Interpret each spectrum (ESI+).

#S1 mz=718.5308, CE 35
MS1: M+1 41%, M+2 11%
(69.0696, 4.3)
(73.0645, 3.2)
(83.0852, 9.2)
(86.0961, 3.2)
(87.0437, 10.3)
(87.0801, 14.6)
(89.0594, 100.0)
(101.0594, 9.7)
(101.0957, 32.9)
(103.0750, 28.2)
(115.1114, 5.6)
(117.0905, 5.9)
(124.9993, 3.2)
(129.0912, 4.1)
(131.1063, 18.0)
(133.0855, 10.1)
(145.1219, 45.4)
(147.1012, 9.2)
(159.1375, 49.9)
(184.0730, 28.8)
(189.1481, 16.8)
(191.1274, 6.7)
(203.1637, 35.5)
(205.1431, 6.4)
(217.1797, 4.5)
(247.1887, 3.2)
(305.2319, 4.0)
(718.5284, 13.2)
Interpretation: Tentatively CCCCCCCCCCCOCCOCCOCCOCCOCCOCCOCCOCCOCCOCCOCCOCCO or a related isomer (C35H72O13, [M+NH4]+). Likely class: Organooxygen compounds. (p = 0.51). Elutes at 9.6 min.
Annotated peaks: m/z 718.5284 C35H76NO13+ (precursor) | m/z 217.1797 C12H25O3+ | m/z 205.1431 C10H21O4+ | m/z 203.1637 C11H23O3+ | m/z 191.1274 C9H19O4+ | m/z 189.1481 C10H21O3+ | m/z 184.0730 C9H12O4+• | m/z 159.1375 C9H19O2+ | m/z 147.1012 C7H15O3+ | m/z 145.1219 C8H17O2+ | m/z 133.0855 C6H13O3+ | m/z 131.1063 C7H15O2+ | m/z 129.0912 C7H13O2+ | m/z 117.0905 C6H13O2+ | m/z 115.1114 C7H15O+ | m/z 103.0750 C5H11O2+ | m/z 101.0957 C6H13O+ | m/z 101.0594 C5H9O2+ | m/z 89.0594 C4H9O2+ | m/z 87.0801 C5H11O+ | m/z 87.0437 C4H7O2+ | m/z 83.0852 C6H11+ | m/z 69.0696 C5H9+

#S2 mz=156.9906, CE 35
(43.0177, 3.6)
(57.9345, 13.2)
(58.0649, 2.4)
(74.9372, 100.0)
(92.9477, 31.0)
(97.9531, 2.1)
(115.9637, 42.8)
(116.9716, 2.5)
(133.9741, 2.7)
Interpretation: Likely inorganic or metal-containing ion. (p = 0.80). Elutes at 10.0 min.

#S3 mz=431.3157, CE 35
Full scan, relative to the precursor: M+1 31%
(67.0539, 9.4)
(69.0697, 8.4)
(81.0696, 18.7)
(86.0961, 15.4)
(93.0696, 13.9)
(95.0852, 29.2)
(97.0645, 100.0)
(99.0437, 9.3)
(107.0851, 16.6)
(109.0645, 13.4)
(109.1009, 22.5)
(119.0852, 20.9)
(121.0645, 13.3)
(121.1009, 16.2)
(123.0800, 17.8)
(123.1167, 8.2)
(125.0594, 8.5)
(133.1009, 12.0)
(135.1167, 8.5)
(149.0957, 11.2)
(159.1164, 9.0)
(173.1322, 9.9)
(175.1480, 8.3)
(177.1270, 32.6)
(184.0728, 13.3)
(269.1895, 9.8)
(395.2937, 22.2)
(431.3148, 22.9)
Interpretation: Mass differences fit 2 H2O to 395.2937. No confident formula. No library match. Elutes at 9.8 min.

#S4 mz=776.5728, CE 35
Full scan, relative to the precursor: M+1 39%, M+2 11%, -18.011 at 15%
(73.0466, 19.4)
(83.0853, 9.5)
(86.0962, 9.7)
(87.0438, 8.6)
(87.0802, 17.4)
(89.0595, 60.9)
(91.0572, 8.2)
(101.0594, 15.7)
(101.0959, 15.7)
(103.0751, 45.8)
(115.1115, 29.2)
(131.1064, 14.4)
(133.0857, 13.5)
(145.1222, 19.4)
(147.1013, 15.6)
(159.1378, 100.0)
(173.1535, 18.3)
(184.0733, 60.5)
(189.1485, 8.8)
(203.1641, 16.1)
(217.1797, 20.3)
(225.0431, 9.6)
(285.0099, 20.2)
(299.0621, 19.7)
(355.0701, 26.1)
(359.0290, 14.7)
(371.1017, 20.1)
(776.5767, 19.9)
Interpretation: No confident formula. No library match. Elutes at 9.8 min.

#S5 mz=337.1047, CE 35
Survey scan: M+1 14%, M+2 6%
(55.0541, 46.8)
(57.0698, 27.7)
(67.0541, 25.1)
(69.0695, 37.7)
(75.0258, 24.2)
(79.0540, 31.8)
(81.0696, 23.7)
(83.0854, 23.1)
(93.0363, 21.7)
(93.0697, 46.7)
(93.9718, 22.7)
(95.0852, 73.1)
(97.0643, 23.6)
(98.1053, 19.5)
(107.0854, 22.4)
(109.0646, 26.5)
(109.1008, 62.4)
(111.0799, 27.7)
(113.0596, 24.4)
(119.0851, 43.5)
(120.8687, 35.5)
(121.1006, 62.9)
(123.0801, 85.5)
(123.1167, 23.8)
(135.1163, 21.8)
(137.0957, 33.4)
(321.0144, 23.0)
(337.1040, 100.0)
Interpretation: Best ion formula, uncertain: C18H18NaO5+. This spectrum alone may not be enough to confirm it. (p = 0.62). Elutes at 9.4 min.
Annotated peaks: m/z 337.1040 C18H18NaO5+ (precursor) | m/z 137.0957 C9H13O+ | m/z 135.1163 C10H15+ | m/z 123.0801 C8H11O+ | m/z 121.1006 C9H13+ | m/z 119.0851 C9H11+ | m/z 113.0596 C6H9O2+ | m/z 111.0799 C7H11O+ | m/z 109.1008 C8H13+ | m/z 109.0646 C7H9O+ | m/z 107.0854 C8H11+ | m/z 97.0643 C6H9O+ | m/z 95.0852 C7H11+ | m/z 93.0697 C7H9+ | m/z 83.0854 C6H11+ | m/z 81.0696 C6H9+ | m/z 79.0540 C6H7+ | m/z 69.0695 C5H9+ | m/z 67.0541 C5H7+ | m/z 57.0698 C4H9+ | m/z 55.0541 C4H7+

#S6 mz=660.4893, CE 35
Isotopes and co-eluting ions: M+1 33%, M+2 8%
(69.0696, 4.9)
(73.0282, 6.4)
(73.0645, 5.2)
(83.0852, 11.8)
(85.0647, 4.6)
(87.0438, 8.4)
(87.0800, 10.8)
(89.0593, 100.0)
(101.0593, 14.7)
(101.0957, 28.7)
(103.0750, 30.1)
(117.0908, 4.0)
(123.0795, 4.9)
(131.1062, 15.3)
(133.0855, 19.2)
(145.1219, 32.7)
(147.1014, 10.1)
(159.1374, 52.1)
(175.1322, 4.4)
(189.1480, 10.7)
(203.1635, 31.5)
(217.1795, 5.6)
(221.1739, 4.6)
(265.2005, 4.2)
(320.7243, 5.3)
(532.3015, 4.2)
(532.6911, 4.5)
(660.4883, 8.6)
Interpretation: Tentatively CCCCCCCCOCCCCOCCOCCOCCOCCOCCOCCOCCOCCOCCOCCO or a related isomer (C32H66O12, [M+NH4]+). Likely class: Organooxygen compounds. (p = 0.51). Elutes at 9.4 min.
Annotated peaks: m/z 660.4883 C32H70NO12+ (precursor) | m/z 265.2005 C13H29O5+ | m/z 221.1739 C11H25O4+ | m/z 217.1795 C12H25O3+ | m/z 203.1635 C11H23O3+ | m/z 189.1480 C10H21O3+ | m/z 175.1322 C9H19O3+ | m/z 159.1374 C9H19O2+ | m/z 147.1014 C7H15O3+ | m/z 145.1219 C8H17O2+ | m/z 133.0855 C6H13O3+ | m/z 131.1062 C7H15O2+ | m/z 123.0795 C8H11O+ | m/z 117.0908 C6H13O2+ | m/z 103.0750 C5H11O2+ | m/z 101.0957 C6H13O+ | m/z 101.0593 C5H9O2+ | m/z 89.0593 C4H9O2+ | m/z 87.0800 C5H11O+ | m/z 87.0438 C4H7O2+ | m/z 85.0647 C5H9O+ | m/z 83.0852 C6H11+ | m/z 73.0645 C4H9O+ | m/z 73.0282 C3H5O2+ | m/z 69.0696 C5H9+

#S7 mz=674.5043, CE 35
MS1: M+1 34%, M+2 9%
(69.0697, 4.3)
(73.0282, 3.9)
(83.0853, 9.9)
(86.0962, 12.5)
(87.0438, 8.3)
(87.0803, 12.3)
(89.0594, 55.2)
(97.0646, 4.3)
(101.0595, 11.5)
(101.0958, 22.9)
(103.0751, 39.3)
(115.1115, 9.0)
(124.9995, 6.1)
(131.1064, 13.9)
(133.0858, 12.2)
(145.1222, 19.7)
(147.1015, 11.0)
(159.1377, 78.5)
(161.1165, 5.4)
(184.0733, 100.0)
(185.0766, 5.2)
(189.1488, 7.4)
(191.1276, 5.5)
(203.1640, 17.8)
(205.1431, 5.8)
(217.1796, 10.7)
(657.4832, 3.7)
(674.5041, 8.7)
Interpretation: No confident formula. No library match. Elutes at 9.7 min.

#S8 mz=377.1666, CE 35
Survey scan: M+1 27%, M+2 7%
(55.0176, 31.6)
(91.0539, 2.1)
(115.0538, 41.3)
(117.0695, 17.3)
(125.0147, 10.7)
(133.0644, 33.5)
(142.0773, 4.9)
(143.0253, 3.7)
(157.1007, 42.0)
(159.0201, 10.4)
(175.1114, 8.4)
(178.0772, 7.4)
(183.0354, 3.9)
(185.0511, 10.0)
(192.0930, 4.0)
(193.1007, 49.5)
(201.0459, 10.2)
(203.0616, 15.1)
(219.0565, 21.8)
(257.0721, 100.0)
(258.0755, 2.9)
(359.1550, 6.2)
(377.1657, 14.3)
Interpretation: Best ion formula, uncertain: C24H26O2P+. Elutes at 9.3 min.

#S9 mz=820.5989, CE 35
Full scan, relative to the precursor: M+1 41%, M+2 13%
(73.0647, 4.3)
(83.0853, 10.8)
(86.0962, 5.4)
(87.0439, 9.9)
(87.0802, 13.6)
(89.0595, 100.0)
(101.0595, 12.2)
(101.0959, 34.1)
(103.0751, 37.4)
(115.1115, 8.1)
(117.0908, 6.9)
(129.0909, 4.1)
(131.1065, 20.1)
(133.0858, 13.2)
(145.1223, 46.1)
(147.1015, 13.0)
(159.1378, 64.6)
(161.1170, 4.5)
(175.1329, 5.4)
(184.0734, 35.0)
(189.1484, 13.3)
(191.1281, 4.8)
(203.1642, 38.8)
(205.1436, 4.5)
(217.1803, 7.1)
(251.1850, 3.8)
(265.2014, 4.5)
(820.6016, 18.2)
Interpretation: No confident formula. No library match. Elutes at 9.7 min.

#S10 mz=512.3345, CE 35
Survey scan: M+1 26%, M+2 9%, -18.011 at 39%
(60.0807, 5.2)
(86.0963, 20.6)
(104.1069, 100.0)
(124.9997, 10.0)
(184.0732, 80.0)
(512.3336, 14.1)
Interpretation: A weak lead: LPC 16:0;O, C24H50NO8P, [M+H]+. (p = 0.99). Elutes at 9.9 min.
Annotated peaks: m/z 512.3336 C24H51NO8P+ (precursor) | m/z 184.0732 C5H15NO4P+ | m/z 124.9997 C2H6O4P+ | m/z 104.1069 C5H14NO+ | m/z 86.0963 C5H12N+ | m/z 60.0807 C3H10N+

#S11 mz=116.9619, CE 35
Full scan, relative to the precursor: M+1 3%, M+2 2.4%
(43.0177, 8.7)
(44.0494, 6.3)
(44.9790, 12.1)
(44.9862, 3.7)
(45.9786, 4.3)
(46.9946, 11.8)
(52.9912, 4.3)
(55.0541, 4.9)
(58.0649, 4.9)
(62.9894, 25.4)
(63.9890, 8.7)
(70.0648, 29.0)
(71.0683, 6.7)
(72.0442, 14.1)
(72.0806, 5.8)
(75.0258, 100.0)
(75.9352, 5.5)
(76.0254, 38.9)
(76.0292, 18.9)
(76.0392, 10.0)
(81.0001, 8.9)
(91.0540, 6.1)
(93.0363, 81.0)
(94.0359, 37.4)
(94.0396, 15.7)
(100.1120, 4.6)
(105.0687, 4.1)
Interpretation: No confident formula. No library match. Elutes at 9.7 min.

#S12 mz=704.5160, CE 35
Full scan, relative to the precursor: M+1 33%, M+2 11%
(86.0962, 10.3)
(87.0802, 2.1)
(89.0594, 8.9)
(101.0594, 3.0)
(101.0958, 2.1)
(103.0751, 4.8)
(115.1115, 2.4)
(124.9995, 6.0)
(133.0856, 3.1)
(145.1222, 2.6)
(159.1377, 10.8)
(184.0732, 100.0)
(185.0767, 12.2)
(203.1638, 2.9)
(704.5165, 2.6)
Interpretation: No confident formula. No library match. Elutes at 9.4 min.

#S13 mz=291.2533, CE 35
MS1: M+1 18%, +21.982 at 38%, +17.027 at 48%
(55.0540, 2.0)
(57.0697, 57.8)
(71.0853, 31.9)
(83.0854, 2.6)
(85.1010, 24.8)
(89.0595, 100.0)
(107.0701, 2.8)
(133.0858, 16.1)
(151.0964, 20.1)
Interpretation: Tentatively 2-[2-(2-decoxyethoxy)ethoxy]ethanol, CCCCCCCCCCOCCOCCOCCO or a related isomer (C16H34O4, [M+H]+). Likely class: Organooxygen compounds. (p = 0.52). Elutes at 10.0 min.
Structure candidates for C16H34O4 [M+H]+, most likely first: 46% 2-[2-(2-decoxyethoxy)ethoxy]ethanol, CCCCCCCCCCOCCOCCOCCO | 4% 2-[2-(2-decan-2-yloxyethoxy)ethoxy]ethanol, CCCCCCCCC(C)OCCOCCOCCO | 50% not listed
Annotated peaks: m/z 151.0964 C6H15O4+ (loss of C10H20) | m/z 85.1010 C6H13+ | m/z 71.0853 C5H11+ | m/z 57.0697 C4H9+

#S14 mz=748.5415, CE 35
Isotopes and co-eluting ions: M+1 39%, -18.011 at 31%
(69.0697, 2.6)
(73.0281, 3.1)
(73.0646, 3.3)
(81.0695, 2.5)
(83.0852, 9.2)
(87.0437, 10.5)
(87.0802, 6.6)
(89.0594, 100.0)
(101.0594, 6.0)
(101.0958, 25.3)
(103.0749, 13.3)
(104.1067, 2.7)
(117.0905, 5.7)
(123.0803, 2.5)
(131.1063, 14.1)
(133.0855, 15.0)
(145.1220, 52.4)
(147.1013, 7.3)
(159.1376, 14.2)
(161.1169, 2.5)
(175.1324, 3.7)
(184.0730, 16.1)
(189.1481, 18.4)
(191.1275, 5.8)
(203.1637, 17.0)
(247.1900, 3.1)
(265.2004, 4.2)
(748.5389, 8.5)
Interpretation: C36H78NO14+; most likely C36H74O14 as [M+NH4]+. No structure assigned. (p = 0.80). Elutes at 9.3 min.
Annotated peaks: m/z 748.5389 C36H78NO14+ (precursor) | m/z 265.2004 C13H29O5+ | m/z 203.1637 C11H23O3+ | m/z 191.1275 C9H19O4+ | m/z 189.1481 C10H21O3+ | m/z 184.0730 C9H12O4+• | m/z 159.1376 C9H19O2+ | m/z 147.1013 C7H15O3+ | m/z 145.1220 C8H17O2+ | m/z 133.0855 C6H13O3+ | m/z 131.1063 C7H15O2+ | m/z 117.0905 C6H13O2+ | m/z 103.0749 C5H11O2+ | m/z 101.0958 C6H13O+ | m/z 101.0594 C5H9O2+ | m/z 89.0594 C4H9O2+ | m/z 87.0802 C5H11O+ | m/z 87.0437 C4H7O2+ | m/z 83.0852 C6H11+

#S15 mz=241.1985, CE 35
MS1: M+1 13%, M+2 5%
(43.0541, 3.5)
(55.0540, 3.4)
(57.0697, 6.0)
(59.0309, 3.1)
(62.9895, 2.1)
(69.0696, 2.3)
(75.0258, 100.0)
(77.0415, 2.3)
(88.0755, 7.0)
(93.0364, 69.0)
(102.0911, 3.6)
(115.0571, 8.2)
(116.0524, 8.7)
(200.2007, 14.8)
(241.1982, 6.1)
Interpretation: No confident formula. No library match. Elutes at 9.8 min.

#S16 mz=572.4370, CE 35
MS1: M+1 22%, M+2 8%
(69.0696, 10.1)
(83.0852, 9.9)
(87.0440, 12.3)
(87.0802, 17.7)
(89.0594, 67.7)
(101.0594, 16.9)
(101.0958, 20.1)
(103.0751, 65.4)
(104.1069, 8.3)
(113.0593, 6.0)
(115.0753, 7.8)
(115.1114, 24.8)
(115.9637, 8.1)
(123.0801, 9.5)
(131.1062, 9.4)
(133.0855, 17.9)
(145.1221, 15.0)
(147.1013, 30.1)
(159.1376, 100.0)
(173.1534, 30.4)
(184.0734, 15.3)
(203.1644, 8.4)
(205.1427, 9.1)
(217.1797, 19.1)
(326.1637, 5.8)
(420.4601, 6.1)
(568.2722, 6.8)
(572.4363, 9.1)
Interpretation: C28H62NO10+; most likely C28H58O10 as [M+NH4]+. No structure assigned. Likely class: Organooxygen compounds. (p = 0.79). Elutes at 9.5 min.
Annotated peaks: m/z 572.4363 C28H62NO10+ (precursor) | m/z 217.1797 C12H25O3+ | m/z 205.1427 C10H21O4+ | m/z 203.1644 C11H23O3+ | m/z 184.0734 C9H12O4+• | m/z 173.1534 C10H21O2+ | m/z 159.1376 C9H19O2+ | m/z 147.1013 C7H15O3+ | m/z 145.1221 C8H17O2+ | m/z 133.0855 C6H13O3+ | m/z 131.1062 C7H15O2+ | m/z 123.0801 C8H11O+ | m/z 115.1114 C7H15O+ | m/z 115.0753 C6H11O2+ | m/z 113.0593 C6H9O2+ | m/z 103.0751 C5H11O2+ | m/z 101.0958 C6H13O+ | m/z 101.0594 C5H9O2+ | m/z 89.0594 C4H9O2+ | m/z 87.0802 C5H11O+ | m/z 87.0440 C4H7O2+ | m/z 83.0852 C6H11+ | m/z 69.0696 C5H9+

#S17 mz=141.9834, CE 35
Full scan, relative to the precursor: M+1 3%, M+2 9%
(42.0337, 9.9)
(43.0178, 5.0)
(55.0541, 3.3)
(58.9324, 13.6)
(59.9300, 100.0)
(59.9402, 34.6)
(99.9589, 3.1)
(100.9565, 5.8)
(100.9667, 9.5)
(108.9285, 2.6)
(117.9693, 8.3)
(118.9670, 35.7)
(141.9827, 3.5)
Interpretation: Likely inorganic or metal-containing ion. (p = 0.80). Elutes at 9.4 min.

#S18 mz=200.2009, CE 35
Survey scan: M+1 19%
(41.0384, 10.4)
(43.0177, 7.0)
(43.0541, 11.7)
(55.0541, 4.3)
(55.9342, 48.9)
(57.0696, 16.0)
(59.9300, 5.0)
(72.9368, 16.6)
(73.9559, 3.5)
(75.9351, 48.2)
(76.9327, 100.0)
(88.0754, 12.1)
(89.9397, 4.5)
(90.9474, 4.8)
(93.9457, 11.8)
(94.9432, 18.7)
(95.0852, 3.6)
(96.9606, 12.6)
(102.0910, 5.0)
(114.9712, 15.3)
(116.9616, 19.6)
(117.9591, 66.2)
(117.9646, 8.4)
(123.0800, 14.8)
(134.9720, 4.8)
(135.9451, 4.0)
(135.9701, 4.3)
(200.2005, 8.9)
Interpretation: C12H26NO+; most likely C12H25NO as [M+H]+. No structure assigned. Much of the strong signal is not assigned to this ion. Elutes at 9.8 min.

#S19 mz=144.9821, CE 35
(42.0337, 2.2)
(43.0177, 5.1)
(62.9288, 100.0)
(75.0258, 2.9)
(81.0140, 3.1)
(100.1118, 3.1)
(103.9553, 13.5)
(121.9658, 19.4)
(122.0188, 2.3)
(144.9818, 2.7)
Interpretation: Likely inorganic or metal-containing ion. (p = 0.80) The spectrum may be mixed. Elutes at 9.3 min.

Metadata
Source: Homo sapiens
MS platform: Thermo Orbitrap Fusion Lumos Tribrid
This injection: clinical group: leukemia, short-term responder to CD19 CAR T therapy; material: bone marrow serum; treatment: CD19 CAR T cell therapy; time: day 28 after CAR T infusion; method: reversed-phase positive; sample source: Bone marrow serum
Dataset: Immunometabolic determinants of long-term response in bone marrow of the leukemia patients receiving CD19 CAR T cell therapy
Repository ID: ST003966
